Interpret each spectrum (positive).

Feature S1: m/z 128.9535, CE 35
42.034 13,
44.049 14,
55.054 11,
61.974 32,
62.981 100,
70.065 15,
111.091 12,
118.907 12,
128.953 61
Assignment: Unknown. Retention 458 s.

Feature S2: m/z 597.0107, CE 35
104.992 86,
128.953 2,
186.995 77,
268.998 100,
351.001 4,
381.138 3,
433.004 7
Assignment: Reads as salt cluster ion (C14H21O14Na8+). Estimated probability 0.94. Retention 462 s.

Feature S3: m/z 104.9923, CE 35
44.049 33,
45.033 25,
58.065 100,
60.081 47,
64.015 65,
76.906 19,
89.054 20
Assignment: Unassigned. Retention 459 s.

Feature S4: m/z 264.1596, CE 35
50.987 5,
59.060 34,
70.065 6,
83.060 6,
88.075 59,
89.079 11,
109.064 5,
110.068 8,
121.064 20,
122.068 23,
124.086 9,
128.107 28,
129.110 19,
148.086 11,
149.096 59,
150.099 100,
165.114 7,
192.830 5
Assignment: C15H22NO3+; most likely C15H21NO3 as [M+H]+. No structure assigned. Much of the strong signal is not assigned to this ion. Retention 462 s.

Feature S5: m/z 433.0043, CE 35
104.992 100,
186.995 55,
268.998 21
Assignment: Reads as salt cluster ion (C10H15O10Na6+). Estimated probability 0.87. Retention 462 s.

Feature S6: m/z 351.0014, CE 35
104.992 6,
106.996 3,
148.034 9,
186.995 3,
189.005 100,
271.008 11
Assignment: Reads as salt cluster ion (C8H12O8Na5+). This scan alone may not settle the call. Estimated probability 0.79. Retention 454 s.

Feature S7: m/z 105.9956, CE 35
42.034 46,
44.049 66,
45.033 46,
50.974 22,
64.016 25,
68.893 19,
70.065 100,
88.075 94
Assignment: Fragments with one fitting formula: 42.034 C2H4N+. Retention 456 s.

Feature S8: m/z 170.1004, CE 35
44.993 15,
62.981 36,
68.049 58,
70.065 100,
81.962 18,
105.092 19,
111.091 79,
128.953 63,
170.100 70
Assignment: Fragments with one fitting formula: 70.065 C4H8N+, 68.049 C4H6N+. Often a marker: 70.065 (proline immonium); isomers are possible. Retention 460 s.

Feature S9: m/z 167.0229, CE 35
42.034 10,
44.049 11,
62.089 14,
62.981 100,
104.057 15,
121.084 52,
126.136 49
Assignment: Fragments with one fitting formula: 44.049 C2H6N+, 42.034 C2H4N+. Retention 459 s.

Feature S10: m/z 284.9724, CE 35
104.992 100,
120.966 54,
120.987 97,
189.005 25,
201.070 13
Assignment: Likely inorganic or metal-containing ion. This scan alone may not settle the call. Estimated probability 0.78. Retention 458 s.

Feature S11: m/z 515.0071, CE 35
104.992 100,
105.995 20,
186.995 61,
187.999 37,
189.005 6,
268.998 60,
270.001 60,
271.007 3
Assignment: Reads as salt cluster ion (C12H18O12Na7+). Estimated probability 0.65. Retention 454 s.

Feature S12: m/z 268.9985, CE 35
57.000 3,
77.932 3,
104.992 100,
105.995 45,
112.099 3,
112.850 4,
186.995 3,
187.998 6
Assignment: Reads as salt cluster ion (C6H9O6Na4+). Estimated probability 0.97. Retention 457 s.

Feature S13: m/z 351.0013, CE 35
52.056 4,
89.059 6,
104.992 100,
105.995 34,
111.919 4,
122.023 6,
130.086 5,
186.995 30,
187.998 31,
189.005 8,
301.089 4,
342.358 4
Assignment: Reads as salt cluster ion (C8H12O8Na5+). Estimated probability 0.84. Retention 460 s.

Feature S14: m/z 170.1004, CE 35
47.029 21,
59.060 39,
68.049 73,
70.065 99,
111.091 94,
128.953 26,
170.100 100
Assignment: Fragments with one fitting formula: 70.065 C4H8N+, 68.049 C4H6N+, 59.060 C2H7N2+. Often a marker: 70.065 (proline immonium); isomers are possible. Retention 455 s.

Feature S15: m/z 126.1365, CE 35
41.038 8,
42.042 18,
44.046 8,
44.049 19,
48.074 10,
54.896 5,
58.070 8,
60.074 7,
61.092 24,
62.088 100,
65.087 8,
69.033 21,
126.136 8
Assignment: Unassigned. Retention 462 s.

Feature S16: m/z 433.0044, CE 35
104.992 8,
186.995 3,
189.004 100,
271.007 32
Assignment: Reads as salt cluster ion (C10H15O10Na6+). This scan alone may not settle the call. Estimated probability 0.85. Retention 454 s.

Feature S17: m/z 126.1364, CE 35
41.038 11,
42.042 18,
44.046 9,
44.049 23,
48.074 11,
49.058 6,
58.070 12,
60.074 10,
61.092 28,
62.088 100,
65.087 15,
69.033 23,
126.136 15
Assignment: Not annotated. Retention 457 s.

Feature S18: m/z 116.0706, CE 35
70.065 100 = C4H8N+ (CH2O2 lost),
116.070 6 = C5H10NO2+ (precursor)
Assignment: [M+H]+ of C5H9NO2; best candidate, uncertain: Proline, O=C(O)C1CCCN1. Estimated probability 0.54. Retention 459 s.
Candidates for C5H9NO2 [M+H]+, with the chance of each: 0.54 Proline, O=C(O)C1CCCN1 | 0.46 none of these

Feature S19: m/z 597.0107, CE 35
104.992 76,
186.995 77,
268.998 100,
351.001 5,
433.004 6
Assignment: Reads as salt cluster ion (C14H21O14Na8+). Estimated probability 0.94. Retention 458 s.

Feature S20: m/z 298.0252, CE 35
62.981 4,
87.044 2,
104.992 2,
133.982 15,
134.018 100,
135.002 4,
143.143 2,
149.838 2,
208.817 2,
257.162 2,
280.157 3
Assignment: Ranked ion formulas (unconfirmed): C12H7F3N3OS+ (score 0.12, explains 46%). Retention 461 s.

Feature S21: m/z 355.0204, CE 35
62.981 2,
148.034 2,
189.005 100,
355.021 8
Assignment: Ranked ion formulas (unconfirmed): C11H12N2NaO8S+ (score 0.18, explains 82%). Retention 455 s.

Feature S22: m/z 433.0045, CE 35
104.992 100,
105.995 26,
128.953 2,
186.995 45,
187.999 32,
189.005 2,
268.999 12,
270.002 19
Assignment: Reads as salt cluster ion (C10H15O10Na6+). Estimated probability 0.68. Retention 462 s.

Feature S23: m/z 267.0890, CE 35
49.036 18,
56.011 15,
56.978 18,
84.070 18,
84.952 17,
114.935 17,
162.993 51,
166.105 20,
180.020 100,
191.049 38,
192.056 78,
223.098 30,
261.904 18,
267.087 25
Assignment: Mass differences fit CO2 to 223.098, C2H5NO2 to 192.056. Retention 460 s.

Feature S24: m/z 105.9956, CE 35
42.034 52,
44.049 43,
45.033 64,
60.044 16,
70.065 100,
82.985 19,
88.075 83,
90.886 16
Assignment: Fragments with one fitting formula: 42.034 C2H4N+. Retention 461 s.

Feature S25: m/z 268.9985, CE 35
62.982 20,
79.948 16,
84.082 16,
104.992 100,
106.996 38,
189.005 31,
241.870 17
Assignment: Reads as salt cluster ion (C6H9O6Na4+). Estimated probability 0.96. Retention 459 s.

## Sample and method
Sample origin: Homo sapiens
Instrument: Thermo Orbitrap Fusion Lumos Tribrid
Treatment: CD19 CAR T cell therapy
Material: bone marrow serum
Clinical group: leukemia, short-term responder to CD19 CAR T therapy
Time: day 28 after CAR T infusion
Method: HILIC positive
Sample metadata: sample source: Bone marrow serum
Study: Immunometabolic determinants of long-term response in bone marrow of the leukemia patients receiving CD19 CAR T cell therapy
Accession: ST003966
